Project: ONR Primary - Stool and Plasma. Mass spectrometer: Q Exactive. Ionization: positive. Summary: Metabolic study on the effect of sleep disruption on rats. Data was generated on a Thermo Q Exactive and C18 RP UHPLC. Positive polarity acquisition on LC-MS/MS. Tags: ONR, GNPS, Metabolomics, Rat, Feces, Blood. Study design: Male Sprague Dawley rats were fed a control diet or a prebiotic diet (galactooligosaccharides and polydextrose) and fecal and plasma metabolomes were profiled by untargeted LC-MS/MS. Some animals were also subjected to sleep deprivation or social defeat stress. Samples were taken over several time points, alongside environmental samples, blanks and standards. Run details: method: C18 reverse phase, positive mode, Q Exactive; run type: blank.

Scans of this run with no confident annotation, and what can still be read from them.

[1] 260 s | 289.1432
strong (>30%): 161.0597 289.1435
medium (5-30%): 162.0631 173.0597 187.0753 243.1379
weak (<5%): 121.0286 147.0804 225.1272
Tentatively CC1(C(=O)O)CCCC2(C)c3ccc(O)cc3C(=O)CC12 (C17H20O4, [M+H]+). Likely class: Prenol lipids.
Assigned peaks: 161.0597 C10H9O2+; 173.0597 C11H9O2+; 187.0753 C12H11O2+; 243.1379 C16H19O2+; 289.1435 C17H21O4+ precursor
Structure candidates for C17H20O4 [M+H]+, most likely first: 0.66 CC1(C(=O)O)CCCC2(C)c3ccc(O)cc3C(=O)CC12; 0.03 CC1(C(=O)O)CCCC2(C)c3cc(O)ccc3C(=O)CC12 (in silico); 0.31 something else

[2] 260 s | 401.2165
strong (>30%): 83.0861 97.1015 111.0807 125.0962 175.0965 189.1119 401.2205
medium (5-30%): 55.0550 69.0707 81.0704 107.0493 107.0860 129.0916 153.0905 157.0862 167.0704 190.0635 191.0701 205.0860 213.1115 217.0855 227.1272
Candidate ion formulas, none certain: C20H33O8+, score 0.62. The first would be C20H32O8 as [M+H]+. If C20H33O8+: fragments: 217.0855 C13H13O3+, 205.0860 C12H13O3+, 191.0701 C11H11O3+, 189.1119 C9H17O4+, 175.0965 C8H15O4+, 167.0704 C9H11O3+, 157.0862 C8H13O3+, 153.0905 C9H13O2+, 129.0916 C7H13O2+, 125.0962 C8H13O+, 111.0807 C7H11O+, 107.0860 C8H11+, 107.0493 C7H7O+, 97.1015 C7H13+, 83.0861 C6H11+, 81.0704 C6H9+, 69.0707 C5H9+, 55.0550 C4H7+.

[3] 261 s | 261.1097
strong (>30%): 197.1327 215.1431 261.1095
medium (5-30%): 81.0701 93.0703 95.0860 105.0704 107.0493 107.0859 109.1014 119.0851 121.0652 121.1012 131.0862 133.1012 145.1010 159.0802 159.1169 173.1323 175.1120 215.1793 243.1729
Likely formula C13H18O4 ([M+Na]+, ion C13H18NaO4+). A better scan would help confirm this.
Assigned peaks: 81.0701 C6H9+; 93.0703 C7H9+; 95.0860 C7H11+; 105.0704 C8H9+; 107.0493 C7H7O+; 107.0859 C8H11+; 109.1014 C8H13+; 119.0851 C9H11+; 121.0652 C8H9O+; 121.1012 C9H13+; 131.0862 C10H11+; 133.1012 C10H13+; 145.1010 C11H13+; 159.0802 C11H11O+; 159.1169 C12H15+; 175.1120 C12H15O+; 261.1095 C13H18NaO4+ precursor

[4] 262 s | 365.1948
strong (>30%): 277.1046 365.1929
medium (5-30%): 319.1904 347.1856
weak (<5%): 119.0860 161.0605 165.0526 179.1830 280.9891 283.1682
Mass differences fit H2O to 347.1856, CH2O2 to 319.1904. By mass alone: 119.0860 C9H11+.

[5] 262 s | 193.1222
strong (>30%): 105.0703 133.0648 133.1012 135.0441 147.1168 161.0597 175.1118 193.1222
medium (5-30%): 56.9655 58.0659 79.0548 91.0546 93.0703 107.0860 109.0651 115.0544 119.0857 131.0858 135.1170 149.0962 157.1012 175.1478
Ion formula C12H17O2+; adduct and structure open.
Assigned peaks: 79.0548 C6H7+; 91.0546 C7H7+; 93.0703 C7H9+; 105.0703 C8H9+; 107.0860 C8H11+; 109.0651 C7H9O+; 115.0544 C9H7+; 119.0857 C9H11+; 131.0858 C10H11+; 133.0648 C9H9O+; 133.1012 C10H13+; 135.0441 C8H7O2+; 135.1170 C10H15+; 147.1168 C11H15+; 149.0962 C10H13O+; 157.1012 C12H13+; 175.1118 C12H15O+; 193.1222 C12H17O2+ precursor
Structure candidates for C12H16O2 [M+H]+, most likely first: 0.10 Senkyunolide A, CCCCC1OC(=O)C2=C1CCC=C2; 0.90 something else

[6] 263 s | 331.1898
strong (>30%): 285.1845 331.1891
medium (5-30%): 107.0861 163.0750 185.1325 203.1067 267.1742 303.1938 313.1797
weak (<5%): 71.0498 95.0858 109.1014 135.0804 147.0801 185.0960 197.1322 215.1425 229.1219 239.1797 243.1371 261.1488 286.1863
Mass differences fit H2O to 313.1797, CH2O2 to 285.1845, CH2O2 + H2O to 267.1742, C6H10O4 to 185.1325. By mass alone: 135.0804 C9H11O+, 109.1014 C8H13+, 107.0861 C8H11+, 95.0858 C7H11+, 71.0498 C4H7O+.

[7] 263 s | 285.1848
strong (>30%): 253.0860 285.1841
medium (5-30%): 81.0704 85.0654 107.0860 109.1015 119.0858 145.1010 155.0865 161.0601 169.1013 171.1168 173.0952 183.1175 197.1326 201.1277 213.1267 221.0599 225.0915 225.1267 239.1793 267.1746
Ion formula C19H25O2+; adduct and structure open.
Assigned peaks: 81.0704 C6H9+; 85.0654 C5H9O+; 107.0860 C8H11+; 109.1015 C8H13+; 119.0858 C9H11+; 145.1010 C11H13+; 155.0865 C12H11+; 161.0601 C10H9O2+; 169.1013 C13H13+; 171.1168 C13H15+; 183.1175 C14H15+; 197.1326 C15H17+; 201.1277 C14H17O+; 239.1793 C18H23+; 267.1746 C19H23O+; 285.1841 C19H25O2+ precursor

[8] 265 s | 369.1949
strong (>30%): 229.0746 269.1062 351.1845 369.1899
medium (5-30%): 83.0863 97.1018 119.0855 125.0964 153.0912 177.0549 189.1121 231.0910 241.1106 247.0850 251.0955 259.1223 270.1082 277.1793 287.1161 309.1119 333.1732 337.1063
Mass differences fit H2O to 351.1845. By mass alone: 125.0964 C8H13O+, 119.0855 C9H11+, 97.1018 C7H13+.

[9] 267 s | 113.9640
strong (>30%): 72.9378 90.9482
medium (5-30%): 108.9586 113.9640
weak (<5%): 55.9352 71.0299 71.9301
Likely iron adduct ion: FeC2H4NO+.

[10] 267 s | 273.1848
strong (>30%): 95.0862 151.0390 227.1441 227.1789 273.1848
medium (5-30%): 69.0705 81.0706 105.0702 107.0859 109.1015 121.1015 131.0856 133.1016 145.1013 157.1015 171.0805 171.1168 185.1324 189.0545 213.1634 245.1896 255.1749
Ion formula C18H25O2+; adduct and structure open.
Assigned peaks: 69.0705 C5H9+; 81.0706 C6H9+; 95.0862 C7H11+; 105.0702 C8H9+; 107.0859 C8H11+; 109.1015 C8H13+; 121.1015 C9H13+; 131.0856 C10H11+; 133.1016 C10H13+; 145.1013 C11H13+; 157.1015 C12H13+; 171.0805 C12H11O+; 171.1168 C13H15+; 185.1324 C14H17+; 213.1634 C16H21+; 227.1441 C16H19O+; 245.1896 C17H25O+; 255.1749 C18H23O+; 273.1848 C18H25O2+ precursor

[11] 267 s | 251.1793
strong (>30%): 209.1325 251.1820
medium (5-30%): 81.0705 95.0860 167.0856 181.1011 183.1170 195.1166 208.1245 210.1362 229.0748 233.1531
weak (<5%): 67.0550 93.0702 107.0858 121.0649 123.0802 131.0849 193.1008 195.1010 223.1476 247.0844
Mass differences fit C3H6 to 209.1325, C4H8 to 195.1166. By mass alone: 107.0858 C8H11+, 95.0860 C7H11+, 93.0702 C7H9+, 81.0705 C6H9+.

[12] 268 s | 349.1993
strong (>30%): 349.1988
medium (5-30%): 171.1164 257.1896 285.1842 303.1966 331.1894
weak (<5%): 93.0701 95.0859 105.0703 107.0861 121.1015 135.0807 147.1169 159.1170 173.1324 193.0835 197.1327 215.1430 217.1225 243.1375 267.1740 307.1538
Mass differences fit H2O to 331.1894, C3H6 to 307.1538, CH2O2 + H2O to 285.1842. By mass alone: 173.1324 C13H17+, 159.1170 C12H15+, 147.1169 C11H15+, 135.0807 C9H11O+, 121.1015 C9H13+, 107.0861 C8H11+, 105.0703 C8H9+, 95.0859 C7H11+, 93.0701 C7H9+.

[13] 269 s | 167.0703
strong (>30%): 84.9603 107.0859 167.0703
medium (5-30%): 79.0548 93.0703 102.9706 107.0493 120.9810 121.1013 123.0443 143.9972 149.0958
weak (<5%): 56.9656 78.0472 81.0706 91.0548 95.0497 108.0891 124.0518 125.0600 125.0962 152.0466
Likely formula C9H10O3 ([M+H]+, ion C9H11O3+).
Assigned peaks: 79.0548 C6H7+; 93.0703 C7H9+; 107.0493 C7H7O+; 123.0443 C7H7O2+; 125.0600 C7H9O2+; 167.0703 C9H11O3+ precursor

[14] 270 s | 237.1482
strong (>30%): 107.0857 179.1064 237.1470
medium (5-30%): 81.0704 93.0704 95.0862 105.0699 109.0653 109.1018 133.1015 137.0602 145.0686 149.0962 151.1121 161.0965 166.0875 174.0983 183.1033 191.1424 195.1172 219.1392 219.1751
Mass differences fit H2O to 219.1392, CH2O2 to 191.1424. By mass alone: 151.1121 C10H15O+, 149.0962 C10H13O+, 137.0602 C8H9O2+, 133.1015 C10H13+, 109.1018 C8H13+, 109.0653 C7H9O+, 107.0857 C8H11+, 105.0699 C8H9+, 95.0862 C7H11+, 93.0704 C7H9+, 81.0704 C6H9+.

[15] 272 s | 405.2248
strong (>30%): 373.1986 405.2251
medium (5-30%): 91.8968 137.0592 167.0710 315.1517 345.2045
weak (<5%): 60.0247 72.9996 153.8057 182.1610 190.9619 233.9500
Mass differences fit CH4O to 373.1986, C2H4O2 to 345.2045. By mass alone: 167.0710 C9H11O3+.

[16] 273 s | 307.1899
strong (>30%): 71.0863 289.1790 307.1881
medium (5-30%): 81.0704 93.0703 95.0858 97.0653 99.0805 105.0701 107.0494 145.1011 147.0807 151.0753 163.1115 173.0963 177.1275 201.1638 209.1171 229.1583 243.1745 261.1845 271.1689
Mass differences fit H2O to 289.1790, 2 H2O to 271.1689, CH2O2 to 261.1845, CH2O2 + H2O to 243.1745. By mass alone: 145.1011 C11H13+, 107.0494 C7H7O+, 105.0701 C8H9+, 99.0805 C6H11O+, 97.0653 C6H9O+, 95.0858 C7H11+, 93.0703 C7H9+, 81.0704 C6H9+.

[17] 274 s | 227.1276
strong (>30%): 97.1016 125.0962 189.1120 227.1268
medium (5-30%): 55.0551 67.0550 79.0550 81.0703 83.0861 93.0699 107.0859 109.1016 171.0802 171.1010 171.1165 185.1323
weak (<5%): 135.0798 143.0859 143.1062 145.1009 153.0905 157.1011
Candidate ion formulas, none certain: C12H19O4+, score 0.66. The first would be C12H18O4 as [M+H]+. If C12H19O4+: fragments: 189.1120 C9H17O4+, 171.1010 C9H15O3+, 153.0905 C9H13O2+, 145.1009 C11H13+, 143.1062 C8H15O2+, 143.0859 C11H11+, 135.0798 C9H11O+, 125.0962 C8H13O+, 109.1016 C8H13+, 107.0859 C8H11+, 97.1016 C7H13+, 93.0699 C7H9+, 83.0861 C6H11+, 81.0703 C6H9+, 79.0550 C6H7+, 67.0550 C5H7+, 55.0551 C4H7+. Mass differences fit C6H10O4 to 81.0703.

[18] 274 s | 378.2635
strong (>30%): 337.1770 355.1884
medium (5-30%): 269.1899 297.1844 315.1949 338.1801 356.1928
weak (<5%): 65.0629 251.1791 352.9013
Likely formula C22H32O4 ([M+NH4]+, ion C22H36NO4+). Some main peaks are unassigned, so the spectrum may be mixed.

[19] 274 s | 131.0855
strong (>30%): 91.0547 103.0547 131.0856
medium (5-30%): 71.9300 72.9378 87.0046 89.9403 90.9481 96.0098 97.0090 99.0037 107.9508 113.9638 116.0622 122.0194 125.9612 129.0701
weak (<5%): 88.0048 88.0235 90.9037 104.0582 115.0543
Ion formula probably C10H11+.
Assigned peaks: 91.0547 C7H7+; 103.0547 C8H7+; 116.0622 C9H8+•; 131.0856 C10H11+ precursor

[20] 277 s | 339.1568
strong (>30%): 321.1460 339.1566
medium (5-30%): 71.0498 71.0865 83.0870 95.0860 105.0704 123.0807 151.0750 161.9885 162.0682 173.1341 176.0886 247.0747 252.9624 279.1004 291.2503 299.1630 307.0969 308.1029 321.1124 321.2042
Ion formula probably C19H24NaO4+.
Assigned peaks: 71.0498 C4H7O+; 71.0865 C5H11+; 95.0860 C7H11+; 105.0704 C8H9+; 123.0807 C8H11O+; 151.0750 C9H11O2+; 279.1004 C16H16NaO3+; 321.1460 C19H22NaO3+; 339.1566 C19H24NaO4+ precursor

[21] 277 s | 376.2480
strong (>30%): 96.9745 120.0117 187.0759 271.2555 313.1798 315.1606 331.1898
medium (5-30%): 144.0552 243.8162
Ion formula probably C22H34NO4+.

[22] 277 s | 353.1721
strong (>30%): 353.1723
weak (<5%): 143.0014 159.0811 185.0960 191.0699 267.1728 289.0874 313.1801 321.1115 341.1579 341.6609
Ion formula probably C20H26NaO4+.
Assigned peaks: 159.0811 C11H11O+; 185.0960 C13H13O+; 191.0699 C11H11O3+; 267.1728 C17H24NaO+; 313.1801 C20H25O3+; 353.1723 C20H26NaO4+ precursor
